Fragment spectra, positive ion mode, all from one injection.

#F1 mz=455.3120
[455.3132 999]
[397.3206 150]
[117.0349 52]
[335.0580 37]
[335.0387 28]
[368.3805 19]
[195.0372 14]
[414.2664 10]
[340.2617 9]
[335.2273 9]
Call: Composition C27H44NaO4+; not identified further. Another ion of the same compound would help confirm this. Elutes at 310 s.

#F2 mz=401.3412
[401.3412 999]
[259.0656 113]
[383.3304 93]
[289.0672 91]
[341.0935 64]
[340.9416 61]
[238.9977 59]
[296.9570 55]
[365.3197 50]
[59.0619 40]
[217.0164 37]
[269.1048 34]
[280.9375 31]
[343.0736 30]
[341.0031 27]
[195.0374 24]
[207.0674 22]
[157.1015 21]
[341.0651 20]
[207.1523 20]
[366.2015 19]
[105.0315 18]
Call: Best ion formula, uncertain: C27H45O2+. Elutes at 731 s.

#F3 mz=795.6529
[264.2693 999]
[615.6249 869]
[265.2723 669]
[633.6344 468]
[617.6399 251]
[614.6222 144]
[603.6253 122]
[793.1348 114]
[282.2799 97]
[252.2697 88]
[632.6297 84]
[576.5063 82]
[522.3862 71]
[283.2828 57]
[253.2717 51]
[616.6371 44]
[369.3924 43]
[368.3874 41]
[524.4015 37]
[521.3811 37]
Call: Best ion formula, uncertain: C47H88NO8+. The selected precursor is its M+1 isotope peak. Elutes at 503 s.

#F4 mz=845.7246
[845.7360 999]
[666.6381 872] = C42H84NO4+
[787.6679 720] = C46H91O9+ (C2H6N2 lost)
[828.6898 716] = C48H94NO9+ (NH3 lost)
[648.6268 409] = C42H82NO3+
[184.0740 171] = C9H12O4+•
[625.6323 136]
[607.6201 57]
[660.6029 54]
[59.0624 42]
[810.6695 40]
[624.6377 32]
[630.6133 24]
Call: Likely the lipid HexCer 42:1;O3 (C48H93NO9, [M+NH4]+). (p = 0.89). Elutes at 484 s.

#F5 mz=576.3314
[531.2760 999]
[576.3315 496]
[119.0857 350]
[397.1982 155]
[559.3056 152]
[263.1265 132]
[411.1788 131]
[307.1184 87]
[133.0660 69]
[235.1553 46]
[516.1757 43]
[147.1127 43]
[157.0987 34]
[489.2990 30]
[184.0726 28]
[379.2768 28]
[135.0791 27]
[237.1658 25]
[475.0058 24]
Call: Candidate ion formulas, none certain: C27H50N3O8S+ (score 0.16, explains 90%). Mass differences fit NH3 to 559.3056, C2H7N to 531.2760. Small ions: 119.0857 C9H11+. Elutes at 182 s.

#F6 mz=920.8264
[603.5347 999] = C39H71O4+
[575.5032 423] = C37H67O4+
[885.7880 278] = C57H105O6+ (H2O + NH3 lost)
[775.6674 191] = C48H89NO6+•
[493.3889 174] = C30H53O5+
[465.3580 171] = C28H49O5+
[601.5167 138]
[903.7933 116]
[735.6331 113] = C45H85NO6+•
[764.6390 113] = C46H86NO7+
[491.3731 103] = C30H51O5+
[757.6295 102]
[605.5483 95] = C39H73O4+
[573.4866 78]
[621.5425 69] = C39H73O5+
[503.4090 64] = C32H55O4+
[477.3920 63] = C30H53O4+
[577.5161 60] = C37H69O4+
[475.3771 56] = C30H51O4+
[467.3742 55] = C28H51O5+
[651.5455 47]
[763.6318 47]
Call: Best ion formula, uncertain: C57H110NO7+. Elutes at 583 s.

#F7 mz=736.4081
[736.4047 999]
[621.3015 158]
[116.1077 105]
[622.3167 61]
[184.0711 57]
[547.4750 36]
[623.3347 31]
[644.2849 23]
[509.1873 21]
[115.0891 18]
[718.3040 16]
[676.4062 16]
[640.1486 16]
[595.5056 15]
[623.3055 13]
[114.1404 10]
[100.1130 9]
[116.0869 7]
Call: Small ions: 116.1077 C6H14NO+, 100.1130 C6H14N+. Elutes at 287 s.

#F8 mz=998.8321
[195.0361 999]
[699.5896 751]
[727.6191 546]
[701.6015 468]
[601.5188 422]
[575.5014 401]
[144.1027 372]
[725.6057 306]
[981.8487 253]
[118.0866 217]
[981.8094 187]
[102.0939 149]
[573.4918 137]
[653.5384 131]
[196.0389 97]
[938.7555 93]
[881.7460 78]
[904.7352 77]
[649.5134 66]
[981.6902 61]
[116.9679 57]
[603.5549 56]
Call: Mass differences fit NH3 to 981.8094. Small ions: 144.1027 C7H14NO2+, 118.0866 C5H12NO2+. Elutes at 619 s.

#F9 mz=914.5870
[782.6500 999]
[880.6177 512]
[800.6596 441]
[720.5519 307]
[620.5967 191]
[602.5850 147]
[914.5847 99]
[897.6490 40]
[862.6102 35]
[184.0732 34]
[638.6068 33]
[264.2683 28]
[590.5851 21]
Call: Best ion formula, uncertain: C50H86NNaO10P+. Another ion of the same compound would help confirm this. Some main peaks are unassigned, so the spectrum may be mixed. Elutes at 395 s.

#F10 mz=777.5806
[386.2769 999] = C23H39NaO3+•
[385.2740 902]
[636.5421 505]
[392.2920 452]
[393.2932 432]
[184.0734 178] = C9H12O4+•
[509.2867 60]
[185.0758 56]
[759.5488 56]
[508.2865 50]
[307.2960 45] = C19H40NaO+
[635.5409 43]
[295.3191 42]
[294.3148 42]
[308.3033 41]
[719.5757 36]
[186.0787 33]
Call: Best ion formula, uncertain: C44H82NaO9+. Another ion of the same compound would help confirm this. (p = 0.83). Elutes at 438 s.

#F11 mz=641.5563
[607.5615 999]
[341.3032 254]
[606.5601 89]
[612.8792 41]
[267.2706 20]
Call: Reads as inorganic or metal-containing ion. (p = 0.80). Elutes at 536 s.

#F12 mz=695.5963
[580.5358 999] = C39H68N2O+•
[635.4899 321]
[677.6591 161]
[323.2263 133] = C22H29NO+•
[295.1931 92]
[59.0626 66]
[397.2585 30]
[369.2309 23]
[579.4689 20]
Call: Best ion formula, uncertain: C41H79N2O6+. Another ion of the same compound would help confirm this. (p = 0.55). Elutes at 511 s.

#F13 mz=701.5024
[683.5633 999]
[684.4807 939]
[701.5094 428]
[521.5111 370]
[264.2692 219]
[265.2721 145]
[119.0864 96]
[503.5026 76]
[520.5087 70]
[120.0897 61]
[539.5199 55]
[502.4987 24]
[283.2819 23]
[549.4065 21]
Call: Mass differences fit NH3 to 684.4807. Small ions: 119.0864 C9H11+. Elutes at 373 s.

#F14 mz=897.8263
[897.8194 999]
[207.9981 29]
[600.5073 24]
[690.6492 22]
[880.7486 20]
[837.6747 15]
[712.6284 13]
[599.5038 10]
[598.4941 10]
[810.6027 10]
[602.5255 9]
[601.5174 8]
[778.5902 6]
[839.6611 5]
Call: Best ion formula, uncertain: C57H110NaO5+. Another ion of the same compound would help confirm this. Elutes at 692 s.

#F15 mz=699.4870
[699.4907 999] = C37H73NaO8P+ (precursor)
[601.5159 266] = C37H70NaO4+ (H3PO4 lost)
[579.5334 216] = C35H72NaO4+
[309.1305 15]
[429.2349 12] = C20H39NaO6P+
[682.4694 11]
[120.9658 8]
[639.1722 7]
[447.2562 6]
[619.5353 6]
Call: Likely formula C37H73O8P ([M+Na]+, ion C37H73NaO8P+). Class: Glycerophospholipids. (p = 0.80). Elutes at 804 s.

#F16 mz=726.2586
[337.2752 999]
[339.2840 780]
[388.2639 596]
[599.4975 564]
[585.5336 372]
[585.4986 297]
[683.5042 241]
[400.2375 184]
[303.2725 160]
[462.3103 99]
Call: No annotation. Elutes at 442 s.

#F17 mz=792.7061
[792.7018 999] = C49H94NO6+ (precursor)
[100.1129 124] = C6H14N+
[607.5562 120]
[696.5837 30]
[606.5464 30] = C38H72NO4+
[184.0726 27] = C9H12O4+•
[590.4545 23]
[734.5551 18]
[651.5388 14]
[605.5293 13]
[493.3802 13]
[504.3411 11]
[734.5845 10]
[790.2169 10]
[185.0769 9]
[83.0866 8] = C6H11+
[549.4755 7]
[756.6108 7]
[352.2084 7]
[732.5560 6]
[264.2698 6] = C18H34N+
[790.1672 6]
Call: Best ion formula, uncertain: C49H94NO6+. (p = 0.55). Elutes at 557 s.

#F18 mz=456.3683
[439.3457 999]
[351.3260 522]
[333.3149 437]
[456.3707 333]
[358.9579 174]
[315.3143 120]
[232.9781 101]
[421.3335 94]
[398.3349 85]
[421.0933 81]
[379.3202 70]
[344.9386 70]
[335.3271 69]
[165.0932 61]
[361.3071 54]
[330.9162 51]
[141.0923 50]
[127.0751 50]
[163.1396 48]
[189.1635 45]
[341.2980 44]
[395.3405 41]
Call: Unassigned. Elutes at 247 s.

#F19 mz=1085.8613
[237.0829 999]
[195.0352 340]
[1025.8032 159] = C62H110N2O7P+ (C3H8O lost)
[253.0879 146]
[891.7735 129]
[990.7037 65]
[990.6664 60]
[924.8071 52]
[882.7717 47]
[923.7930 43]
[923.8200 41]
[907.7916 30]
[1050.7756 30]
[786.6965 30]
[880.7456 26]
[846.5294 26]
[196.0380 25]
[116.9688 22]
Call: Best ion formula, uncertain: C65H118N2O8P+. (p = 0.59). Elutes at 660 s.

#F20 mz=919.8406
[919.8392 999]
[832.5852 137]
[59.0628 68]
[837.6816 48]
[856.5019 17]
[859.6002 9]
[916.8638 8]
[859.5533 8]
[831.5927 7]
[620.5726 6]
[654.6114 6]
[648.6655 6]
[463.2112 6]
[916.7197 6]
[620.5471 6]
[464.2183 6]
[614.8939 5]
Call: Best ion formula, uncertain: C57H111N2O6+. Another ion of the same compound would help confirm this. Elutes at 754 s.

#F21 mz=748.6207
[748.6184 999] = C42H87NO7P+ (precursor)
[184.0735 254] = C5H15NO4P+
[607.5626 121] = C39H75O4+
[633.5936 6]
Call: Likely the lipid PC O-34:0 (C42H86NO7P, [M+H]+). (p = 0.82). Elutes at 475 s.

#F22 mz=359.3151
[341.3053 999] = C21H41O3+ (H2O lost)
[359.3129 465] = C21H43O4+ (precursor)
[267.2675 239] = C18H35O+ (C3H8O3 lost)
[57.0721 76]
[285.2792 74] = C18H37O2+ (C3H6O2 lost)
[71.0872 62]
[95.0873 57]
[342.0950 48]
[85.1027 42]
[81.0716 40]
[341.3552 39]
[109.1025 33]
[97.1009 27]
[123.1164 20]
Call: Tentatively the lipid MG 18:0 (C21H42O4, [M+H]+). Another ion of the same compound would help confirm this. (p = 0.54). Elutes at 233 s.

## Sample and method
Species: Mus musculus
Sample: time: 36 weeks of age; treatment: control diet; strain: BTBR; genotype: ob/+ heterozygote; method: QTOF positive mode; material: sciatic nerve
Project: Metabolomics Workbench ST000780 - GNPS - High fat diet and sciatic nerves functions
Tags: Metabolomics Workbench, ST000780, MS analysis
MassIVE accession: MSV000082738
